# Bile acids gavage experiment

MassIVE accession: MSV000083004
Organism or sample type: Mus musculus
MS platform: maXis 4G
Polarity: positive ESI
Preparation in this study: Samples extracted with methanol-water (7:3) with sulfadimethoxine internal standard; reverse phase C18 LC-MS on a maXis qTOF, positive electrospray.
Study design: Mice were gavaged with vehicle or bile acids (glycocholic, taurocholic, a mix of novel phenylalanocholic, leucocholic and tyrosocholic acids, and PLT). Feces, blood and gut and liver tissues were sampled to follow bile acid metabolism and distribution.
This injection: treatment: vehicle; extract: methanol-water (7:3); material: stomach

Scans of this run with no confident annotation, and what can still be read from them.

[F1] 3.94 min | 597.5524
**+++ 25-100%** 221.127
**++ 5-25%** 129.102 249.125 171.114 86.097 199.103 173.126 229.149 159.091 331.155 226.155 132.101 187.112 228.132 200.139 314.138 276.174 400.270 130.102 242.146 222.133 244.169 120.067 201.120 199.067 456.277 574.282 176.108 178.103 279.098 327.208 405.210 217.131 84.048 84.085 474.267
By mass alone: 159.091 C10H11N2+, 129.102 C6H13N2O+, 86.097 C5H12N+. Often a marker: 86.097 (leucine or isoleucine immonium); isomers are possible. Formula candidates: C36H73N2O4+ (53% of fragment height). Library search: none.

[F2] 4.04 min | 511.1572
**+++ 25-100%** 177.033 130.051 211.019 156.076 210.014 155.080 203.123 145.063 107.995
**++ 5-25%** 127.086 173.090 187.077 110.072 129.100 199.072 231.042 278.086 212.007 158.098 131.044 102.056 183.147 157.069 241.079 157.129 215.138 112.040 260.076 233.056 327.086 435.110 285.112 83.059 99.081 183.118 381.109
By mass alone: 156.076 C6H10N3O2+, 102.056 C4H8NO2+, 99.081 C6H11O+. Formula: undetermined. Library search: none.

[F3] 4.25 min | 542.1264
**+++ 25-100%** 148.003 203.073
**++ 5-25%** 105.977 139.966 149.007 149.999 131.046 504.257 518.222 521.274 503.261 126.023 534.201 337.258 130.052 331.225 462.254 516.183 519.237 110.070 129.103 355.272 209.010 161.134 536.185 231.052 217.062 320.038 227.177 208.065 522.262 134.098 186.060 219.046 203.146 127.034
Best ion formula, uncertain: C21H29NNaO12S+.
Annotated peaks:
  320.038 C12H11NNaO8+
  203.146 C11H23OS+
  203.073 C9H15O3S+
  186.060 C4H12NO7+
  149.999 C5H5NNaOS+
  131.046 C7H8NaO+
  105.977 CNO5+

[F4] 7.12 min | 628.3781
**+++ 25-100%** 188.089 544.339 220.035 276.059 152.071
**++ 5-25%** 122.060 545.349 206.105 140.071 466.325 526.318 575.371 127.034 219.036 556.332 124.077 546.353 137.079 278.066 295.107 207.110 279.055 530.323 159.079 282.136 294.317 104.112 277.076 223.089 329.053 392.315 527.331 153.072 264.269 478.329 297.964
By mass alone: 152.071 C8H10NO2+, 140.071 C7H10NO2+, 122.060 C7H8NO+. Formula: undetermined. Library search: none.

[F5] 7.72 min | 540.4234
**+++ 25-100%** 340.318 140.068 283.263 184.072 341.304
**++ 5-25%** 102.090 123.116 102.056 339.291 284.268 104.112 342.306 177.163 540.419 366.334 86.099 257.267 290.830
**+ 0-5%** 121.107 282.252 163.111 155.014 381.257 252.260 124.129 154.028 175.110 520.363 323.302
By mass alone: 123.116 C9H15+, 102.056 C4H8NO2+. Formula: undetermined. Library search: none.

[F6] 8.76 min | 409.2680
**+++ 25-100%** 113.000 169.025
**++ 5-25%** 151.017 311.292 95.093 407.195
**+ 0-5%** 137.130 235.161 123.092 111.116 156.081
Best ion formula, uncertain: C25H38NaO3+. This ion alone may not settle the call.
Annotated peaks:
  169.025 C9H6NaO2+

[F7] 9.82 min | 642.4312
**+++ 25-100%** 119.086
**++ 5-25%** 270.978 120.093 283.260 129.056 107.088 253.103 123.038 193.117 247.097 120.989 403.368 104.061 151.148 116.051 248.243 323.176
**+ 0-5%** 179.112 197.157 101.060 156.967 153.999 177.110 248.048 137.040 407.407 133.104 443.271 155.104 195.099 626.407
By mass alone: 151.148 C11H19+, 119.086 C9H11+. Formula: undetermined. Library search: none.

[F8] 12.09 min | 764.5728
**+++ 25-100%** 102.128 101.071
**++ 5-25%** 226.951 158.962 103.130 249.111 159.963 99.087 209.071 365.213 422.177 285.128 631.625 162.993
By mass alone: 102.128 C6H16N+, 101.071 C4H9N2O+. Formula: undetermined. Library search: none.
